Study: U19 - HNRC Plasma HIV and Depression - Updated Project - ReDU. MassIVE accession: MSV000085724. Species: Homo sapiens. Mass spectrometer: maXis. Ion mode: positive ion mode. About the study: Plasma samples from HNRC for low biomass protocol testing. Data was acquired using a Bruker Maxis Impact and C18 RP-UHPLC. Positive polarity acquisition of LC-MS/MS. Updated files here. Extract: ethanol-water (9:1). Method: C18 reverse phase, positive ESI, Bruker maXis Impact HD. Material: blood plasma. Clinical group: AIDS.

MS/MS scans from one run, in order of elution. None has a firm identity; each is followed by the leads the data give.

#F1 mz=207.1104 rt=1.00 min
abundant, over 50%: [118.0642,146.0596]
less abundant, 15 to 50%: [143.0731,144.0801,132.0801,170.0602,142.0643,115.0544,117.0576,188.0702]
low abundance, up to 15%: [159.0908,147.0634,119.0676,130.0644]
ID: The ion is C9H16N2NaO2+. This ion alone may not settle the call. Some main peaks are unassigned, so the spectrum may be mixed.

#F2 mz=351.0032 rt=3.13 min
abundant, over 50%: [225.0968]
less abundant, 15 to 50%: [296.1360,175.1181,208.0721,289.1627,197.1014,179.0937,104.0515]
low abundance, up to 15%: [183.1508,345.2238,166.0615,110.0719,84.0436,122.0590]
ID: Not annotated.

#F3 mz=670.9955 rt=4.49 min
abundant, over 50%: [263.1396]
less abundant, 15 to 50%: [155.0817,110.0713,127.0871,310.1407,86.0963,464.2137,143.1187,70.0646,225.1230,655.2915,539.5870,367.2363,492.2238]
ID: Small ions: 155.0817 C7H11N2O2+, 127.0871 C6H11N2O+, 110.0713 C5H8N3+, 86.0963 C5H12N+, 70.0646 C4H8N+. Commonly read as 110.0713 (histidine immonium), 86.0963 (leucine or isoleucine immonium), 70.0646 (proline immonium), though other structures fit.

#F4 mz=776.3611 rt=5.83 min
abundant, over 50%: [606.2730 [C32H40N5O5S+]]
less abundant, 15 to 50%: [607.2786,98.0055 [C4H4NS+ (*Cc1cncs1)],608.2807,463.2684]
low abundance, up to 15%: [562.2959,491.2687,448.2577,606.2144,100.0754 [C5H10NO+ methylene-morpholinium],546.2661,449.2607,116.0171 [C4H6NOS+ (*OCc1cncs1)],171.0940 [C8H15N2S+ (*N(C)Cc1csc(C(C)C)n1)]]
ID: Likely Cobicistat, CC(C)c1nc(CN(C)C(=O)NC(CCN2CCOCC2)C(=O)NC(CCC(Cc2ccccc2)NC(=O)OCc2cncs2)Cc2ccccc2)cs1 (C40H53N7O5S2, [M+H]+).
Ranked candidates for C40H53N7O5S2 [M+H]+: Cobicistat, CC(C)c1nc(CN(C)C(=O)NC(CCN2CCOCC2)C(=O)NC(CCC(Cc2ccccc2)NC(=O)OCc2cncs2)Cc2ccccc2)cs1: 0.89; other: 0.11

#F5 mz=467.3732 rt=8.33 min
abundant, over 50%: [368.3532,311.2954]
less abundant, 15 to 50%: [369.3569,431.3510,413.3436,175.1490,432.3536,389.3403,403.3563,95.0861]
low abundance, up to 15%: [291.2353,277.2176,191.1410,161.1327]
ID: Ion formula probably C28H51O5+.

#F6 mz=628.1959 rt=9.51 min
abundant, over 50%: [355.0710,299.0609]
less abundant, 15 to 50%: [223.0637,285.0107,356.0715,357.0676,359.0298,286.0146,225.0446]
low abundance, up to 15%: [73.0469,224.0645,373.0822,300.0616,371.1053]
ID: Reads as siloxane background ion.
